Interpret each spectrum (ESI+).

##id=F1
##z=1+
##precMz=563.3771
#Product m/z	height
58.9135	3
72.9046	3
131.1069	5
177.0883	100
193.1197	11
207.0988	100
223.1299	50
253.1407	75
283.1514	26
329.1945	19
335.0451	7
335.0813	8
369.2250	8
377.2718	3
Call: Ranked ion formulas (unconfirmed): C27H56NaO10+ (score 0.38, explains 79%). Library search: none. It comes off at 6.2 min.

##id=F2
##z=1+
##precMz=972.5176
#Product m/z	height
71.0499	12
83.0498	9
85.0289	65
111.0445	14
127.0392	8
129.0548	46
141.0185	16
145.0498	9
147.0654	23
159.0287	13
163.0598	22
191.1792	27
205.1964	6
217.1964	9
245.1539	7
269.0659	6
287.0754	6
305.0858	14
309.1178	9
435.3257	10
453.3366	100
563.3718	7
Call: [M+NH4]+ of C48H74O19; a weak lead is CC1OC(OC2C(OC3C(OC4CCC5(C)C(CCC6(C)C5CC=C5C7CC(C)(C(=O)O)CC(=O)C7(C)CCC56C)C4(C)C)OC(C(=O)O)C(O)C3O)OC(CO)C(O)C2O)C(O)C(O)C1O or something close to it. Another ion of the same compound would help confirm this. Estimated probability 0.50. It comes off at 6.3 min.
Assigned peaks: m/z 71.0499 C4H7O+; m/z 83.0498 C5H7O+; m/z 85.0289 C4H5O2+; m/z 111.0445 C6H7O2+; m/z 127.0392 C6H7O3+; m/z 129.0548 C6H9O3+; m/z 141.0185 C6H5O4+; m/z 145.0498 C6H9O4+; m/z 147.0654 C6H11O4+; m/z 159.0287 C6H7O5+; m/z 163.0598 C6H11O5+; m/z 191.1792 C14H23+; m/z 245.1539 C16H21O2+; m/z 269.0659 C12H13O7+; m/z 287.0754 C12H15O8+; m/z 305.0858 C12H17O9+; m/z 309.1178 C12H21O9+; m/z 435.3257 C30H43O2+; m/z 453.3366 C30H45O3+; m/z 563.3718 C36H51O5+

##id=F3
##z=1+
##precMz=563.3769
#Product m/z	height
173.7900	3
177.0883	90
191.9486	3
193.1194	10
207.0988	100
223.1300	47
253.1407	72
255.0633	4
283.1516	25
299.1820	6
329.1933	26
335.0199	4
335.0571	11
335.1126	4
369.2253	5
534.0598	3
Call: Ranked ion formulas (unconfirmed): C27H56NaO10+ (score 0.68, explains 78%). The first would be C27H56O10 as [M+Na]+. If C27H56NaO10+: main product ions: 329.1933 C15H30NaO6+, 299.1820 C14H28NaO5+. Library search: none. It comes off at 6.3 min.

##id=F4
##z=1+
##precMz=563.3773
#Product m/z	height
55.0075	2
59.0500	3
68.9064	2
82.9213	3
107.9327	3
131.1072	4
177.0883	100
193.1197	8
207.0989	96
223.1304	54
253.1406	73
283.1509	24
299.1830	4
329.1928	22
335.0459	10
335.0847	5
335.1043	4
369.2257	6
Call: Ranked ion formulas (unconfirmed): C27H56NaO10+ (score 0.36, explains 74%). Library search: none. It comes off at 6.3 min.

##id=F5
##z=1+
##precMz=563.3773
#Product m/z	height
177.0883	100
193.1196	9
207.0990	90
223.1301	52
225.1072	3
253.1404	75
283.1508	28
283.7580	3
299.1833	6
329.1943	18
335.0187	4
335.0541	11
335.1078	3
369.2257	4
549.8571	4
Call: Ranked ion formulas (unconfirmed): C27H56NaO10+ (score 0.14, explains 77%). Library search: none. It comes off at 6.3 min.

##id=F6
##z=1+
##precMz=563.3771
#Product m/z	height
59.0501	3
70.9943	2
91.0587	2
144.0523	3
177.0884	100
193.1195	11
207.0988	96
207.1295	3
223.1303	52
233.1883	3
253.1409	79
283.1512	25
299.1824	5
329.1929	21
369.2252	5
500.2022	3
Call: Ranked ion formulas (unconfirmed): C27H56NaO10+ (score 0.38, explains 81%). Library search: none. It comes off at 6.3 min.

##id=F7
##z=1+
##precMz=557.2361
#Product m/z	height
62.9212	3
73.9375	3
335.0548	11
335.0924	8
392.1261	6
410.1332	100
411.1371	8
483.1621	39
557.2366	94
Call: Best ion formula, uncertain: C25H40NaO12+. What was isolated is the M+2 isotope of that ion. It comes off at 6.4 min.

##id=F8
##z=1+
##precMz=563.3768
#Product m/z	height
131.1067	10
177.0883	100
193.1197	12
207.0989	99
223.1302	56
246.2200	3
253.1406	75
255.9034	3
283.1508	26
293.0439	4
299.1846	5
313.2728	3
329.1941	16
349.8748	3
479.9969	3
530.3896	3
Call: Ranked ion formulas (unconfirmed): C27H56NaO10+ (score 0.64, explains 87%). The first would be C27H56O10 as [M+Na]+. If C27H56NaO10+: assigned ions: 329.1941 C15H30NaO6+, 299.1846 C16H27O5+, 131.1067 C7H15O2+. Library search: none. It comes off at 6.4 min.

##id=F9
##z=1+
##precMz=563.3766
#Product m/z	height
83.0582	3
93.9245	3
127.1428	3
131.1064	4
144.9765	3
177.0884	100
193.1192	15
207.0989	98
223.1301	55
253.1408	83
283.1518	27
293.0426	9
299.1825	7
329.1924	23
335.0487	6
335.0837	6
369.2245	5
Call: No formula scored well. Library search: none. It comes off at 6.4 min.

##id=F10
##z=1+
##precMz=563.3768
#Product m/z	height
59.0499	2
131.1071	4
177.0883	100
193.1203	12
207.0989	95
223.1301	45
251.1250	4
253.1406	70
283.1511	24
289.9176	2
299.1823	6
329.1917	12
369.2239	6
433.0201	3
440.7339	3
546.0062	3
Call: Ranked ion formulas (unconfirmed): C27H56NaO10+ (score 0.71, explains 77%). The first would be C27H56O10 as [M+Na]+. If C27H56NaO10+: peaks explained: 299.1823 C14H28NaO5+, 131.1071 C7H15O2+. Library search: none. It comes off at 6.5 min.

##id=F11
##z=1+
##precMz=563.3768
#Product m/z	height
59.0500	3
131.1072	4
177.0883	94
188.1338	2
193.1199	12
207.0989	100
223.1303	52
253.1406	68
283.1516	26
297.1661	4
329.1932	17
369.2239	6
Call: Ranked ion formulas (unconfirmed): C27H56NaO10+ (score 0.64, explains 87%). The first would be C27H56O10 as [M+Na]+. If C27H56NaO10+: fragment formulas: 329.1932 C15H30NaO6+, 131.1072 C7H15O2+. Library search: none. It comes off at 6.5 min.

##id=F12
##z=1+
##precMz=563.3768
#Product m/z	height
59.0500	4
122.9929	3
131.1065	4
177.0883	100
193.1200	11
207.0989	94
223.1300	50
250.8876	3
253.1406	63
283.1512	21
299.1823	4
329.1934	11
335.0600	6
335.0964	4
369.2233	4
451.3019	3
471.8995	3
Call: Ranked ion formulas (unconfirmed): C27H56NaO10+ (score 0.65, explains 81%). The first would be C27H56O10 as [M+Na]+. If C27H56NaO10+: peaks explained: 329.1934 C15H30NaO6+, 299.1823 C14H28NaO5+, 59.0500 C3H7O+. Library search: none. It comes off at 6.5 min.

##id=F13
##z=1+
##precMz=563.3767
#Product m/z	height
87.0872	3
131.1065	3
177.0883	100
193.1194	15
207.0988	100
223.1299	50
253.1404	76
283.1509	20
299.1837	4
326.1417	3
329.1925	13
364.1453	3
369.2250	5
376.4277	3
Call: Ranked ion formulas (unconfirmed): C27H56NaO10+ (score 0.72, explains 85%). The first would be C27H56O10 as [M+Na]+. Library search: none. It comes off at 6.6 min.

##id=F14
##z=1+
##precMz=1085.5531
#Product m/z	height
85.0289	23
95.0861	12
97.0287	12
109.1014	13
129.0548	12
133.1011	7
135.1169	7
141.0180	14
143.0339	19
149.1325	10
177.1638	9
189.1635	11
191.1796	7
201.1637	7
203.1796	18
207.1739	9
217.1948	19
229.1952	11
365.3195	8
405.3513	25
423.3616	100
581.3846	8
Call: Ion C54H85O22+, likely [M+H]+ of C54H84O22; structure open. Estimated probability 0.74. It comes off at 6.6 min.
Assigned peaks: m/z 85.0289 C4H5O2+; m/z 95.0861 C7H11+; m/z 97.0287 C5H5O2+; m/z 109.1014 C8H13+; m/z 129.0548 C6H9O3+; m/z 133.1011 C10H13+; m/z 135.1169 C10H15+; m/z 141.0180 C6H5O4+; m/z 143.0339 C6H7O4+; m/z 149.1325 C11H17+; m/z 177.1638 C13H21+; m/z 189.1635 C14H21+; m/z 191.1796 C14H23+; m/z 201.1637 C15H21+; m/z 203.1796 C15H23+; m/z 207.1739 C14H23O+; m/z 217.1948 C16H25+; m/z 229.1952 C17H25+; m/z 365.3195 C27H41+; m/z 405.3513 C30H45+; m/z 423.3616 C30H47O+

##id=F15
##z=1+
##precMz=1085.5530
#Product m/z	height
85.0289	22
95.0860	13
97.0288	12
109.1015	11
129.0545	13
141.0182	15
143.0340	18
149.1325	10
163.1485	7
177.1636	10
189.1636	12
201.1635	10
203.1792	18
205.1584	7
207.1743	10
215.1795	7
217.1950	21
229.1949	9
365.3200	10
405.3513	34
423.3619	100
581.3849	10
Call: Ion C54H85O22+, likely [M+H]+ of C54H84O22; structure open. Estimated probability 0.74. It comes off at 6.6 min.
Assigned peaks: m/z 85.0289 C4H5O2+; m/z 95.0860 C7H11+; m/z 97.0288 C5H5O2+; m/z 109.1015 C8H13+; m/z 129.0545 C6H9O3+; m/z 141.0182 C6H5O4+; m/z 143.0340 C6H7O4+; m/z 149.1325 C11H17+; m/z 163.1485 C12H19+; m/z 177.1636 C13H21+; m/z 189.1636 C14H21+; m/z 201.1635 C15H21+; m/z 203.1792 C15H23+; m/z 205.1584 C14H21O+; m/z 207.1743 C14H23O+; m/z 215.1795 C16H23+; m/z 217.1950 C16H25+; m/z 229.1949 C17H25+; m/z 365.3200 C27H41+; m/z 405.3513 C30H45+; m/z 423.3619 C30H47O+

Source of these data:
Source: Baptisia tinctoria
Instrument: Orbitrap Fusion
Study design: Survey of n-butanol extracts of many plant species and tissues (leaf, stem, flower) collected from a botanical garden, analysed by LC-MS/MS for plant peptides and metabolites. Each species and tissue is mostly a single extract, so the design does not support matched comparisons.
Sample: setting: botanical garden, adult live plants; material: stem
Data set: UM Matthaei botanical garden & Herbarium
Tags: Plant peptides
Repository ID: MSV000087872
